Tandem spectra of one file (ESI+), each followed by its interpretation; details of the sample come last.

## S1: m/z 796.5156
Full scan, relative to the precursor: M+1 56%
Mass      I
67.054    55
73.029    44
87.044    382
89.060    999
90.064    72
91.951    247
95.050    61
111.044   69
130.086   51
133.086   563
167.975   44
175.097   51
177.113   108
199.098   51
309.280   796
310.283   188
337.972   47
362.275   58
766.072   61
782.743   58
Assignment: Fragments with one fitting formula: 89.060 C4H9O2+, 87.044 C4H7O2+, 67.054 C5H7+. Often a marker: 89.060 (polyethylene glycol unit); isomers are possible. Elutes at 3.8 min. CE 27.5.

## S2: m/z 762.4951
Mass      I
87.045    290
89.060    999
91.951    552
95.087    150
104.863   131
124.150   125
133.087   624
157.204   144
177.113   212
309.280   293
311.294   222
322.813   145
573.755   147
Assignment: Fragments with one fitting formula: 95.087 C7H11+, 89.060 C4H9O2+, 87.045 C4H7O2+. Often a marker: 89.060 (polyethylene glycol unit); isomers are possible. Elutes at 3.9 min. CE 27.5.

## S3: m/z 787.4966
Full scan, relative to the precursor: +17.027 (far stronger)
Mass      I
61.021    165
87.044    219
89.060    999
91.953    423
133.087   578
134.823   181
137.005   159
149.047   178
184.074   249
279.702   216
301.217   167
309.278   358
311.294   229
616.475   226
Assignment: Fragments with one fitting formula: 89.060 C4H9O2+, 87.044 C4H7O2+. Often a marker: 89.060 (polyethylene glycol unit); isomers are possible. Elutes at 3.8 min. CE 27.5.

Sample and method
Source: Mus musculus
Instrument: Thermo Q Exactive Orbitrap
Sample: material: blood plasma; medium: linoleic acid-enriched diet; treatment: vehicle; chromatography: Reversed phase; Thermo Acclaim C30 (150 x 2.1mm,3um); sample source: Plasma; diet: LA
Project: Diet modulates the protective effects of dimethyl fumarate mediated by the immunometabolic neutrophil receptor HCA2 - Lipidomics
